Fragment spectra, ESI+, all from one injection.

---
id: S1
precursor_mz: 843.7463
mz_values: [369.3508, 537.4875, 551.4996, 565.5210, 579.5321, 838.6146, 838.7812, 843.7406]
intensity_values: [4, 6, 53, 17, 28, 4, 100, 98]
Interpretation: Ion formula probably C52H100NaO6+. This ion alone may not settle the call. It comes off at 10.7 min.

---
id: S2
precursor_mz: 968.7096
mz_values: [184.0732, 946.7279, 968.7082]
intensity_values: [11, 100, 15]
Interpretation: Ion formula probably C58H99NO8P+. Much of the strong signal is not assigned to this ion. It comes off at 8.2 min.

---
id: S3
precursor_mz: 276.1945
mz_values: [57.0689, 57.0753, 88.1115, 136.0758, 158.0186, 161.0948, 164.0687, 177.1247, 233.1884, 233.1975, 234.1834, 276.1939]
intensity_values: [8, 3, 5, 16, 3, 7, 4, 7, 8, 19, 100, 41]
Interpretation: Mass differences fit C2H2O to 234.1834. Low-mass fragments fit 136.0758 C8H10NO+, 88.1115 C5H14N+, 57.0689 C4H9+. Commonly read as 136.0758 (tyrosine immonium), though other structures fit. It comes off at 10.3 min.

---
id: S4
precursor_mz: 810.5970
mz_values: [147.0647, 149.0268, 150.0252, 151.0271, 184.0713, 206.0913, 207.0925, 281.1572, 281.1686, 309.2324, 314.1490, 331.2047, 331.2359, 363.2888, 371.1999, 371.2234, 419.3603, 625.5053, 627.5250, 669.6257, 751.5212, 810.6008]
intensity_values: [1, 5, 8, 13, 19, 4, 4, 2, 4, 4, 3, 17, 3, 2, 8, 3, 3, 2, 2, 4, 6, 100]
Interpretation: Ion formula probably C46H85NO8P+. Confidence 0.58. It comes off at 8.2 min.
Fragment ions: m/z 147.0647 C6H11O4+; m/z 151.0271 C7H5NO3+•; m/z 363.2888 C23H39O3+; m/z 810.6008 C46H85NO8P+ precursor

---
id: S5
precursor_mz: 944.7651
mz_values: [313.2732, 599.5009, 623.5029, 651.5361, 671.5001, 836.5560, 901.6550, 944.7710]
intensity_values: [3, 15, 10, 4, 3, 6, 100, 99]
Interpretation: Ion formula probably C61H102NO6+. It comes off at 10.0 min.

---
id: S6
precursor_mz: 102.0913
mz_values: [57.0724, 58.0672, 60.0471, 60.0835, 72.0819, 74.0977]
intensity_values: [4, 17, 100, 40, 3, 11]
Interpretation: Ion formula probably C5H12NO+. It comes off at 10.3 min.

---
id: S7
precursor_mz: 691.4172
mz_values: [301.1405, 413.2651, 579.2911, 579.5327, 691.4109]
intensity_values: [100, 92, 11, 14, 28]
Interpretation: Ion formula probably C40H60NaO8+. Confidence 0.68. It comes off at 9.9 min.
Fragment ions: m/z 301.1405 C16H22NaO4+; m/z 413.2651 C24H38NaO4+; m/z 579.2911 C32H44NaO8+; m/z 691.4109 C40H60NaO8+ precursor

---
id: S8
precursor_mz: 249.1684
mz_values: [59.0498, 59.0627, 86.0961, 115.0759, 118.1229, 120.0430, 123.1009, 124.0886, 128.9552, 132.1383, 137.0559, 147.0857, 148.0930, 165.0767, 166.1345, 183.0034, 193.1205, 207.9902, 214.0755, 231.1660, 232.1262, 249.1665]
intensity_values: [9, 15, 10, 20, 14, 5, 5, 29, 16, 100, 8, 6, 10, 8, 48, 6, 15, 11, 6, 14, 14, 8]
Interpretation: Low-mass fragments fit 132.1383 C7H18NO+, 118.1229 C6H16NO+, 115.0759 C6H11O2+, 86.0961 C5H12N+, 59.0498 C3H7O+. It comes off at 9.8 min.

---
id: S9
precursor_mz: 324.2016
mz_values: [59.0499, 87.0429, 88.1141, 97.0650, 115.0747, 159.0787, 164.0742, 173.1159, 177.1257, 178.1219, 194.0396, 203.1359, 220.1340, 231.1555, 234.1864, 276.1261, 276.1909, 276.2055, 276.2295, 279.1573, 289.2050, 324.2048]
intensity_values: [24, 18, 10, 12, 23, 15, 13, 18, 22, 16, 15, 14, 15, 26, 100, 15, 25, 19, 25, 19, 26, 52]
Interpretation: Low-mass fragments fit 97.0650 C6H9O+, 87.0429 C4H7O2+, 59.0499 C3H7O+. It comes off at 10.3 min.

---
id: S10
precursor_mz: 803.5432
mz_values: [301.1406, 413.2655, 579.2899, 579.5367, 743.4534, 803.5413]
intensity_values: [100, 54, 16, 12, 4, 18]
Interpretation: Ion formula probably C48H76NaO8+. Confidence 0.52. It comes off at 11.4 min.
Fragment ions: m/z 301.1406 C16H22NaO4+; m/z 579.2899 C32H44NaO8+; m/z 579.5367 C37H71O4+; m/z 803.5413 C48H76NaO8+ precursor

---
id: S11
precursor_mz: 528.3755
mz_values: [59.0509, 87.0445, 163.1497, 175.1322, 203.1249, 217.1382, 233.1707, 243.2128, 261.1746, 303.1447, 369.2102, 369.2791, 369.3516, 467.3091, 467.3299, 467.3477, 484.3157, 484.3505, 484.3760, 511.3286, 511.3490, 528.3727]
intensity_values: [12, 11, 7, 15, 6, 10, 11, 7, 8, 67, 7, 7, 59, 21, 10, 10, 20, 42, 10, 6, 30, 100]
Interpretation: Mass differences fit NH3 to 511.3490. Low-mass fragments fit 87.0445 C4H7O2+. It comes off at 10.6 min.

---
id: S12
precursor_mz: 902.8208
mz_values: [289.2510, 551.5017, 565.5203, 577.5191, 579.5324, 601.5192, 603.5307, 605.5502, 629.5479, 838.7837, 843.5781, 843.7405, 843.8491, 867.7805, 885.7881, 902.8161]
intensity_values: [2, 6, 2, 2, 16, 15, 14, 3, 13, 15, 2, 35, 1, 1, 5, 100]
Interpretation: Ion formula probably C57H108NO6+. Confidence 0.80. It comes off at 10.7 min.
Fragment ions: m/z 289.2510 C20H33O+; m/z 551.5017 C35H67O4+; m/z 565.5203 C36H69O4+; m/z 577.5191 C37H69O4+; m/z 579.5324 C37H71O4+; m/z 601.5192 C39H69O4+; m/z 603.5307 C39H71O4+; m/z 605.5502 C39H73O4+; m/z 629.5479 C41H73O4+; m/z 838.7837 C52H104NO6+; m/z 843.7405 C54H99O6+; m/z 885.7881 C57H105O6+; m/z 902.8161 C57H108NO6+ precursor

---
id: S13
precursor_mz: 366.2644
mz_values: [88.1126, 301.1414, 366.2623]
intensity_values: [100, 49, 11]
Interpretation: Ion formula probably C21H36NO4+. Possibly formed in the source. Confidence 0.65. It comes off at 8.8 min.
Fragment ions: m/z 88.1126 C5H14N+; m/z 366.2623 C21H36NO4+ precursor

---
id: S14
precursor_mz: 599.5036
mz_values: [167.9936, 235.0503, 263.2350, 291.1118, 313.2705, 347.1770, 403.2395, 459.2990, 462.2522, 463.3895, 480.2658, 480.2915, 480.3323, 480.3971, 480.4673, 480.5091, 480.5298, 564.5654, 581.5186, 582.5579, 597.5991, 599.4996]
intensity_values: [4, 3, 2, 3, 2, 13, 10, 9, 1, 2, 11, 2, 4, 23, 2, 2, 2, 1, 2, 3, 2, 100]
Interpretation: Ion formula probably C39H67O4+. It comes off at 9.1 min.

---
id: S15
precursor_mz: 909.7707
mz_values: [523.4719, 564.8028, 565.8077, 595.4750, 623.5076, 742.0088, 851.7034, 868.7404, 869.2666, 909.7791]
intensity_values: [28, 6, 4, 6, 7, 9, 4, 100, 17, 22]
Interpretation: Ion formula probably C57H101N2O6+. This ion alone may not settle the call. Confidence 0.75. It comes off at 10.0 min.
Fragment ions: m/z 523.4719 C33H63O4+; m/z 595.4750 C39H63O4+; m/z 868.7404 C55H98NO6+

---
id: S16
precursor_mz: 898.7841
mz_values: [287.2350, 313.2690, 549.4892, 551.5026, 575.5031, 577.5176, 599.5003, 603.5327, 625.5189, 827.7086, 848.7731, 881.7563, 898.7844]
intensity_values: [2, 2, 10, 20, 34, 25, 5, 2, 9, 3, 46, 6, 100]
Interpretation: Composition C57H104NO6+; not identified further. This scan alone may not settle the call. Confidence 0.96. It comes off at 10.3 min.
Fragment ions: m/z 287.2350 C20H31O+; m/z 549.4892 C35H65O4+; m/z 551.5026 C35H67O4+; m/z 575.5031 C37H67O4+; m/z 577.5176 C37H69O4+; m/z 599.5003 C39H67O4+; m/z 603.5327 C39H71O4+; m/z 625.5189 C41H69O4+; m/z 827.7086 C53H95O6+; m/z 848.7731 C53H102NO6+; m/z 881.7563 C57H101O6+; m/z 898.7844 C57H104NO6+ precursor

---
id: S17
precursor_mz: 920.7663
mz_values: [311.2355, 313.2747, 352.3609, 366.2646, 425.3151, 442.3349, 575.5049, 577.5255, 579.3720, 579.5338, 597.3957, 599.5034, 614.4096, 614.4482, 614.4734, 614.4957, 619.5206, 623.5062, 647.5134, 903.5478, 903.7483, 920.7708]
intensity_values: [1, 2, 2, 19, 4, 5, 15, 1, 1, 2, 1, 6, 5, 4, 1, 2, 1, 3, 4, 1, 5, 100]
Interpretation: Ion formula probably C59H102NO6+. Class: Glycerolipids. Confidence 0.83. It comes off at 10.1 min.
Fragment ions: m/z 311.2355 C22H31O+; m/z 313.2747 C19H37O3+; m/z 366.2646 C21H36NO4+; m/z 425.3151 C24H43NO5+•; m/z 575.5049 C37H67O4+; m/z 579.5338 C37H71O4+; m/z 599.5034 C39H67O4+; m/z 614.4734 C38H64NO5+; m/z 623.5062 C41H67O4+; m/z 647.5134 C39H69NO6+•; m/z 903.7483 C59H99O6+; m/z 920.7708 C59H102NO6+ precursor

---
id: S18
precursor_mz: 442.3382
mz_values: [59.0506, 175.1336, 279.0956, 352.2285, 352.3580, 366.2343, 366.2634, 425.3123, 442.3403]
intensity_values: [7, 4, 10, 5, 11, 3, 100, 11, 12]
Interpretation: Mass differences fit NH3 to 425.3123. It comes off at 10.1 min.

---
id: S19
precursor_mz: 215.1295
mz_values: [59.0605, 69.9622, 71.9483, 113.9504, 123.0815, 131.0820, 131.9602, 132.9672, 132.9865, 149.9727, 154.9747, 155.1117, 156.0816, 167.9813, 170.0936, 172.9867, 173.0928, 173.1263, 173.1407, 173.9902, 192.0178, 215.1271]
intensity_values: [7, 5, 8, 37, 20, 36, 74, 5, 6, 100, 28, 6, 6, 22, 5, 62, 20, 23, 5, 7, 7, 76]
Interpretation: Low-mass fragments fit 156.0816 C11H10N+, 59.0605 C2H7N2+. It comes off at 11.4 min.

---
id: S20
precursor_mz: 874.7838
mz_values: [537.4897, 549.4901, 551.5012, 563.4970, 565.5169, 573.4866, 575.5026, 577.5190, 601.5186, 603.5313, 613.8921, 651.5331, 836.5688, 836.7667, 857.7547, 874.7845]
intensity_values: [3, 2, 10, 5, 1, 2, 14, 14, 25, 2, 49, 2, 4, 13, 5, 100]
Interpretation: Composition C55H104NO6+; not identified further. Class: Glycerolipids. Confidence 1.00. It comes off at 10.4 min.
Fragment ions: m/z 537.4897 C34H65O4+; m/z 551.5012 C35H67O4+; m/z 575.5026 C37H67O4+; m/z 577.5190 C37H69O4+; m/z 601.5186 C39H69O4+; m/z 603.5313 C39H71O4+; m/z 836.7667 C52H102NO6+; m/z 857.7547 C55H101O6+; m/z 874.7845 C55H104NO6+ precursor

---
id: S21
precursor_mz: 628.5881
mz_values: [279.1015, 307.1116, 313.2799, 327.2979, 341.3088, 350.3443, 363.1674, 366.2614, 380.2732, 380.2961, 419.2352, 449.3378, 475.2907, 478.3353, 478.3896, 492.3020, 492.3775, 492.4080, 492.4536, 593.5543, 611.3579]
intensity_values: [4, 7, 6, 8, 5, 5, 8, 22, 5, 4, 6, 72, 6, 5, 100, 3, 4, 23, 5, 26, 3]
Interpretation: Ion formula probably C38H78NO5+. Much of the strong signal is not assigned to this ion. It comes off at 8.6 min.

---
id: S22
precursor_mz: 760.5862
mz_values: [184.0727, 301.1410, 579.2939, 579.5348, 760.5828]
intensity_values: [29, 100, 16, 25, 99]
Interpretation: Probably PC 34:1, C42H82NO8P, as [M+H]+. Confidence 0.86. It comes off at 10.7 min.
Fragment ions: m/z 184.0727 C5H15NO4P+; m/z 301.1410 C11H26O7P+; m/z 579.5348 C37H71O4+; m/z 760.5828 C42H83NO8P+ precursor

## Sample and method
Method: QTOF positive mode
Run type: pooled QC
Project: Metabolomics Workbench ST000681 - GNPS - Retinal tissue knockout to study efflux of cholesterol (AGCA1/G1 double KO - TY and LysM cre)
